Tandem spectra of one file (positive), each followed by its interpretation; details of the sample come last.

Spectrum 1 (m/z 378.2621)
100.0753;5 = C5H10NO+
102.0543;4 = C4H8NO2+
124.0348;4
142.0470;38 = C4H9NNaO3+
143.0499;4
193.0862;5 = C11H13O3+ (C9H24NNaO lost)
235.1291;4 = C12H20NaO3+ (C8H17NO lost)
261.1450;4 = C14H22NaO3+ (C6H15NO lost)
324.2150;5
325.2253;7
350.1968;4
351.2023;8
360.2497;10 = C20H35NNaO3+ (H2O lost)
361.2548;4
368.2143;8
368.2496;4
369.2195;5
378.2626;100 = C20H37NNaO4+ (precursor)
Identity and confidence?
Tentative composition C20H37NNaO4+. It comes off at 449 s.

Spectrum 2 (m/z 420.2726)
121.0633;1
132.1014;1 = C6H14NO2+
138.0533;5
144.0633;1 = C4H11NNaO3+
166.0476;8 = C6H9NNaO3+
180.1514;1
184.0581;11 = C6H11NNaO4+
193.0798;1
321.1438;1
374.2346;2
375.2390;1
376.2755;1
392.2375;1
402.2668;1
420.2721;100 = C22H39NNaO5+ (precursor)
Which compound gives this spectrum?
C22H39NNaO5+; most likely C22H39NO5 as [M+Na]+. No structure assigned. It comes off at 442 s.

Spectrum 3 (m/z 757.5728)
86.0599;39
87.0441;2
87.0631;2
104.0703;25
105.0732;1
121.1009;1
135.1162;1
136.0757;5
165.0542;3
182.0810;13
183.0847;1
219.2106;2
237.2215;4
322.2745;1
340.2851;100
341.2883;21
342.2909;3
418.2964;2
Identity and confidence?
Fragments with one fitting formula: 136.0757 C8H10NO+, 104.0703 C4H10NO2+, 86.0599 C4H8NO+. It comes off at 462 s.

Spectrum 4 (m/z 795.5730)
98.0599;6 = C5H8NO+
116.0701;13 = C5H10NO2+
117.0749;1
144.0651;100 = C6H10NO3+
145.0686;7
160.0602;1
162.0760;78 = C6H12NO4+
163.0792;6
164.0801;1
219.2105;1
237.2202;3
352.2850;5 = C21H38NO3+
380.2793;3
396.2735;2
398.2906;37 = C22H40NO5+
399.2946;8
400.2985;1
What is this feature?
C44H79N2O10+; most likely C22H39NO5 as [2M+H]+. No structure assigned. This ion alone may not settle the call. It comes off at 443 s.

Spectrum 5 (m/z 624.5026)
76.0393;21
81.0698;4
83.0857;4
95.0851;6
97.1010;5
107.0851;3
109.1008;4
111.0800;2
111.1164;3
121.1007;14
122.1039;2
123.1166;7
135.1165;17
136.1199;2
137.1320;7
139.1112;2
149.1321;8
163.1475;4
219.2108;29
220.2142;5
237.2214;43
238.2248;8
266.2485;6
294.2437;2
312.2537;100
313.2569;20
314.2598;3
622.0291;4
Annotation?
Formula candidates: C37H70NO4S+ (80% of fragment height). Assuming C37H70NO4S+: fragment formulas: 312.2537 C18H34NO3+, 237.2214 C16H29O+, 219.2108 C16H27+, 163.1475 C12H19+, 149.1321 C11H17+, 137.1320 C10H17+, 135.1165 C10H15+, 123.1166 C9H15+, 121.1007 C9H13+, 109.1008 C8H13+, 97.1010 C7H13+, 95.0851 C7H11+. It comes off at 457 s.

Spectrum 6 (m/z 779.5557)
86.0601;11 = C4H8NO+
87.0448;1
104.0709;6 = C4H10NO2+
181.0842;1
237.2245;1
340.2847;34 = C20H38NO3+
341.2884;8
362.2664;100
363.2699;24
364.2790;2
437.1824;1
437.2155;2
438.2871;2
439.1923;4
439.2303;3
440.2385;1
440.2785;9
441.2083;3
441.2832;2
442.2535;1
443.2329;2
Identity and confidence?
A weak lead: PS 34:1, C40H76NO10P, [M+NH4]+. It comes off at 464 s.

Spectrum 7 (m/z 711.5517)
83.0860;1
97.1017;1
102.0547;16 = C4H8NO2+
120.0652;100 = C4H10NO3+
121.0681;5
121.1013;3
135.1167;2
137.1329;1
219.2109;5 = C16H27+
237.2218;11 = C16H29O+
238.2244;2
310.2758;2
320.2576;1
338.2692;28 = C20H36NO3+
339.2720;7
356.2805;42 = C23H36N2O+•
357.2840;8
358.2876;1
What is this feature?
A weak lead: FA 16:1 amide of threonine, C20H37NO4, [2M+H]+. This ion alone may not settle the call. It comes off at 441 s.

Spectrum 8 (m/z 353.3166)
81.0686;4
83.0865;6
93.0694;5 = C7H9+
95.0854;8 = C7H11+
99.0905;6 = C5H11N2+
100.0756;100 = C5H10NO+
101.0784;8
109.0996;6
117.1020;49 = C5H13N2O+
119.0554;4
121.1024;7
135.1158;7 = C10H15+
152.0602;8
165.0695;8
166.0763;11
167.0858;6
181.0987;3
211.0924;4
242.1129;6
247.0532;10
261.0667;6
265.0618;6
293.1410;3
308.2941;39 = C20H38NO+ (CH3NO lost)
309.2977;8
325.3186;7
351.1749;4
353.3192;5 = C21H41N2O2+ (precursor)
Annotation?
Tentative composition C21H41N2O2+. It comes off at 459 s.

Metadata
MS platform: maXis
Method: LC-MS/MS positive mode, maXis Q-ToF
Material: synthetic N-acyl amide mixture from C16:1 fatty acid
Run type: standard
Title: Synthetic mixtures of acyl amides
